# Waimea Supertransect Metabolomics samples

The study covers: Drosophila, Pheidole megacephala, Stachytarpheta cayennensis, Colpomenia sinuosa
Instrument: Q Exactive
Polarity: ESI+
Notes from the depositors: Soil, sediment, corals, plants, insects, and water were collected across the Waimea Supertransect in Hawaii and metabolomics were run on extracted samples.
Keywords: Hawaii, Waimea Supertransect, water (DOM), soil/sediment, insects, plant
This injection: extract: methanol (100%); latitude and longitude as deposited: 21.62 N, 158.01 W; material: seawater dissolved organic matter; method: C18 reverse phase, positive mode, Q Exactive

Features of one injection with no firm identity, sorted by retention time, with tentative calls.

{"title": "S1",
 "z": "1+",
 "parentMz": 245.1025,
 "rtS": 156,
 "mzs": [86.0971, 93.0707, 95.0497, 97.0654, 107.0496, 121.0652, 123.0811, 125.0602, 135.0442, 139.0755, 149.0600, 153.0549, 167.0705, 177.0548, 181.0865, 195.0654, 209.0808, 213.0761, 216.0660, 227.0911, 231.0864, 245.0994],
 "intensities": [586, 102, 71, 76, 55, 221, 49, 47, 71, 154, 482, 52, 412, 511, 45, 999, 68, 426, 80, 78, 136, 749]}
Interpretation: Losses from the precursor: CH4O to 213.0761. Low-mass fragments fit 121.0652 C8H9O+, 107.0496 C7H7O+, 97.0654 C6H9O+, 95.0497 C6H7O+, 93.0707 C7H9+, 86.0971 C5H12N+. Commonly read as 86.0971 (leucine or isoleucine immonium), though other structures fit. No formula scored well. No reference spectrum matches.

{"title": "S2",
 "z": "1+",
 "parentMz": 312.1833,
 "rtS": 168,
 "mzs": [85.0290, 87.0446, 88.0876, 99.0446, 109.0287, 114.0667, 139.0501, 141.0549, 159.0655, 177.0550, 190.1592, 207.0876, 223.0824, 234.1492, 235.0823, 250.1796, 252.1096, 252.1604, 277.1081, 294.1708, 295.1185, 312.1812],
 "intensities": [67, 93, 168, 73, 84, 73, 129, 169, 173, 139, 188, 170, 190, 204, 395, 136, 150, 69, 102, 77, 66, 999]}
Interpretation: Low-mass fragments fit 99.0446 C5H7O2+, 88.0876 C3H10N3+, 87.0446 C4H7O2+, 85.0290 C4H5O2+. No formula scored well. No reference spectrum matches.

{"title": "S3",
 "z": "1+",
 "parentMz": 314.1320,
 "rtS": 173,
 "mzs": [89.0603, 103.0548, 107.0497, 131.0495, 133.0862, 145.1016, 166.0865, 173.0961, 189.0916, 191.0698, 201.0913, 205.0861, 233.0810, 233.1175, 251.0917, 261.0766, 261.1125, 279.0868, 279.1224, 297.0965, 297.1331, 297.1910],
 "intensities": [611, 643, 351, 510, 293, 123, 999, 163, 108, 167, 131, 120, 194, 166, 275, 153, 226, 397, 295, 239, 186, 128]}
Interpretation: Low-mass fragments fit 145.1016 C11H13+, 107.0497 C7H7O+, 103.0548 C8H7+, 89.0603 C4H9O2+. Commonly read as 89.0603 (polyethylene glycol unit), though other structures fit. No formula scored well. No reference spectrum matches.

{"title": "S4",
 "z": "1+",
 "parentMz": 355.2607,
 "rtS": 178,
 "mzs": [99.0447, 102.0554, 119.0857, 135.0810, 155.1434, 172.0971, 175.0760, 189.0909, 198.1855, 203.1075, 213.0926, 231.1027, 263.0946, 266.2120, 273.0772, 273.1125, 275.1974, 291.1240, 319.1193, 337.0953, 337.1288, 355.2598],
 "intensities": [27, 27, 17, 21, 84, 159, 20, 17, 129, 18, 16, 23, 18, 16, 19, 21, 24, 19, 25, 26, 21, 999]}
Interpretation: Low-mass fragments fit 135.0810 C9H11O+, 119.0857 C9H11+, 102.0554 C4H8NO2+, 99.0447 C5H7O2+. Tentative formulas, best first: C19H35N2O4+ 0.10. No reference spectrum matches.

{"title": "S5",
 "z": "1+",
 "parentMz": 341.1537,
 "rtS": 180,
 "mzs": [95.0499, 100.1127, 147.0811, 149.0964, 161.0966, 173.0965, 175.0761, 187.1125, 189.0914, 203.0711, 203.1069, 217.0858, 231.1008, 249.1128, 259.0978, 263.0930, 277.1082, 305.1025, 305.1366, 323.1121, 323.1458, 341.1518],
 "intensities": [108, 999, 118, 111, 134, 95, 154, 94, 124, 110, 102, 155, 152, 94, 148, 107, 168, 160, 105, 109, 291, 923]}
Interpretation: Low-mass fragments fit 100.1127 C6H14N+, 95.0499 C6H7O+. No formula scored well. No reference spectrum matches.

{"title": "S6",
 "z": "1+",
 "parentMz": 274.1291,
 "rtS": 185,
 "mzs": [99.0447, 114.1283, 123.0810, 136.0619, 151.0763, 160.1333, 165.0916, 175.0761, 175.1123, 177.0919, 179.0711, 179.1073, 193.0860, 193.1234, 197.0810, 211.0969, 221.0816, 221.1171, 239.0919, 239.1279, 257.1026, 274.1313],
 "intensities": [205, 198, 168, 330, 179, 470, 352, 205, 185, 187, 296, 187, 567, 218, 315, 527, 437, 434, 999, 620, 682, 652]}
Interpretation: Losses from the precursor: NH3 to 257.1026, H2O + NH3 to 239.0919. Low-mass fragments fit 123.0810 C8H11O+, 114.1283 C7H16N+, 99.0447 C5H7O2+. No formula scored well. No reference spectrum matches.

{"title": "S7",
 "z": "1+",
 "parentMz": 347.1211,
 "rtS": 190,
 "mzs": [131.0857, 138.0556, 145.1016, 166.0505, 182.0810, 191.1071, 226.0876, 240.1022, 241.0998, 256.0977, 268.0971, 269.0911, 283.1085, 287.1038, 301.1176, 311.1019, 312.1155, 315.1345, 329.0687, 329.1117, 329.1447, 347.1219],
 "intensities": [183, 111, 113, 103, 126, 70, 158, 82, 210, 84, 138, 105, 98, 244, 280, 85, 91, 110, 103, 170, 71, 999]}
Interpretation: Losses from the precursor: H2O to 329.1117, 2 H2O to 311.1019, CH2O2 to 301.1176. Low-mass fragments fit 145.1016 C11H13+, 138.0556 C7H8NO2+, 131.0857 C10H11+. No formula scored well. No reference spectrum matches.

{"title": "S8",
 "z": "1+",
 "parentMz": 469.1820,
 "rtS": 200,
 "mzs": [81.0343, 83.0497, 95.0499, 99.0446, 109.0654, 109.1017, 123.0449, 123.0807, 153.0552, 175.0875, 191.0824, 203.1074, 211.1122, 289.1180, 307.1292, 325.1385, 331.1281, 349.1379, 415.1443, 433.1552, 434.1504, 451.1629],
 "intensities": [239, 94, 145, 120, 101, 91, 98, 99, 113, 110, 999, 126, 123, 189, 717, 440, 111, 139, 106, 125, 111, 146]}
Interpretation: Losses from the precursor: C6H10O5 to 307.1292, C6H12O6 to 289.1180. Low-mass fragments fit 123.0449 C7H7O2+, 109.1017 C8H13+, 109.0654 C7H9O+, 99.0446 C5H7O2+, 95.0499 C6H7O+, 83.0497 C5H7O+, 81.0343 C5H5O+. Tentative formulas, best first: C21H29N2O10+ 0.46. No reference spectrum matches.

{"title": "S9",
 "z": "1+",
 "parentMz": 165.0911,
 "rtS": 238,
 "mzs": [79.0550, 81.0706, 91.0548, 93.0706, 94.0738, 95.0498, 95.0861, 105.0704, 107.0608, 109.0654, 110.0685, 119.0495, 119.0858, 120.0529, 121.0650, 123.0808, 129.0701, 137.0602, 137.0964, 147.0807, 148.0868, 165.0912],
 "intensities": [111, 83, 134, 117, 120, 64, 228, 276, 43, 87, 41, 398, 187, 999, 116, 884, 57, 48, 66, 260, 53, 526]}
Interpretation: Likely formula C10H12O2 ([M+H]+, ion C10H13O2+).
Peak formulas, by exact mass: 165.0912 = precursor; 147.0807 = C10H11O+ (H2O lost); 137.0964 = C9H13O+ (CO lost); 137.0602 = C8H9O2+ (C2H4 lost); 129.0701 = C10H9+ (2 H2O lost); 123.0808 = C8H11O+ (C2H2O lost); 121.0650 = C8H9O+ (C2H4O lost); 119.0858 = C9H11+ (CH2O2 lost); 119.0495 = C8H7O+ (C2H6O lost); 109.0654 = C7H9O+ (C3H4O lost); 105.0704 = C8H9+ (C2H4O2 lost); 95.0861 = C7H11+ (C3H2O2 lost); 95.0498 = C6H7O+ (C4H6O lost); 93.0706 = C7H9+ (C3H4O2 lost); 91.0548 = C7H7+ (C3H6O2 lost); 81.0706 = C6H9+ (C4H4O2 lost); 79.0550 = C6H7+ (C4H6O2 lost)

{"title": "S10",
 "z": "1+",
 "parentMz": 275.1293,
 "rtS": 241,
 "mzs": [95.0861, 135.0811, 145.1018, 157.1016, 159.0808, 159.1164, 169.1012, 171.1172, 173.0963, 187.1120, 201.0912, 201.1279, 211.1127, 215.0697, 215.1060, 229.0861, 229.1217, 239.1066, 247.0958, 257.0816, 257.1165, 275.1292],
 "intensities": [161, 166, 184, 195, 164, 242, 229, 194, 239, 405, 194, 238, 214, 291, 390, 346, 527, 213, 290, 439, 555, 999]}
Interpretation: Ion formula C16H19O4+; adduct and structure open.
Peak formulas, by exact mass: 275.1292 = precursor; 239.1066 = C16H15O2+ (2 H2O lost); 229.0861 = C14H13O3+ (C2H6O lost); 211.1127 = C15H15O+ (CH2O2 + H2O lost); 201.1279 = C14H17O+ (C2H2O3 lost); 201.0912 = C13H13O2+ (C3H6O2 lost); 187.1120 = C13H15O+ (C3H4O3 lost); 173.0963 = C12H13O+; 171.1172 = C13H15+; 169.1012 = C13H13+; 159.1164 = C12H15+; 159.0808 = C11H11O+; 157.1016 = C12H13+; 145.1018 = C11H13+; 135.0811 = C9H11O+; 95.0861 = C7H11+

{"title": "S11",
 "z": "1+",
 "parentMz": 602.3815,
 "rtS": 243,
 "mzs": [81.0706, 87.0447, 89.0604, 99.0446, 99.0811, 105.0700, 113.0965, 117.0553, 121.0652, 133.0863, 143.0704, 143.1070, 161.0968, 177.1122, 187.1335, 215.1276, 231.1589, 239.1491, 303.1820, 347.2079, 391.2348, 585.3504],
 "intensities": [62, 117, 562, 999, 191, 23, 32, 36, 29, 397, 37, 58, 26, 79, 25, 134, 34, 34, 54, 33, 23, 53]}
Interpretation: Low-mass fragments fit 99.0811 C6H11O+, 99.0446 C5H7O2+, 89.0604 C4H9O2+, 87.0447 C4H7O2+, 81.0706 C6H9+. Commonly read as 89.0604 (polyethylene glycol unit), though other structures fit. Tentative formulas, best first: C31H57NO8P+ 0.41. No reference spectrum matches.

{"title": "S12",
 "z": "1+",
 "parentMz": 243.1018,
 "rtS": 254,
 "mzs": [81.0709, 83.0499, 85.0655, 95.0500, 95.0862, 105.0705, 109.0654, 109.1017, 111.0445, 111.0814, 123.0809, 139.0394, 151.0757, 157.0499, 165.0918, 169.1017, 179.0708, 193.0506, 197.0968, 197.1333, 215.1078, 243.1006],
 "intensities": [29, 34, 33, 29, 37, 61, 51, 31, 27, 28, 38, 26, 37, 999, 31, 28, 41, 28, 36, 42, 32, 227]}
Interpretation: Best ion formula, uncertain: C15H15O3+. Some main peaks are unassigned, so the spectrum may be mixed.

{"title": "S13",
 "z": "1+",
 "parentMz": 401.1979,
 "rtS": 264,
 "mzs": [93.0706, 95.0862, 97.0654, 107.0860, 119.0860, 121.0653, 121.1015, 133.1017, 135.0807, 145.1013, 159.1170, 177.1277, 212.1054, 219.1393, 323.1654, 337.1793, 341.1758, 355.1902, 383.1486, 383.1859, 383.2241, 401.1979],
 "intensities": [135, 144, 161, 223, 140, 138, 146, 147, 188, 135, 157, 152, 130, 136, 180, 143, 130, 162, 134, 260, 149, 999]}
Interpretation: Best ion formula, uncertain: C23H29O6+. This ion alone may not settle the call.
Peak formulas, by exact mass: 401.1979 = precursor; 383.1859 = C23H27O5+ (H2O lost); 355.1902 = C22H27O4+ (CH2O2 lost); 341.1758 = C21H25O4+ (C2H4O2 lost); 337.1793 = C22H25O3+ (CH2O2 + H2O lost); 323.1654 = C21H23O3+ (C2H6O3 lost); 219.1393 = C14H19O2+; 212.1054 = C11H16O4+•; 177.1277 = C12H17O+; 159.1170 = C12H15+; 145.1013 = C11H13+; 135.0807 = C9H11O+; 133.1017 = C10H13+; 121.1015 = C9H13+; 121.0653 = C8H9O+; 119.0860 = C9H11+; 107.0860 = C8H11+; 97.0654 = C6H9O+; 95.0862 = C7H11+; 93.0706 = C7H9+
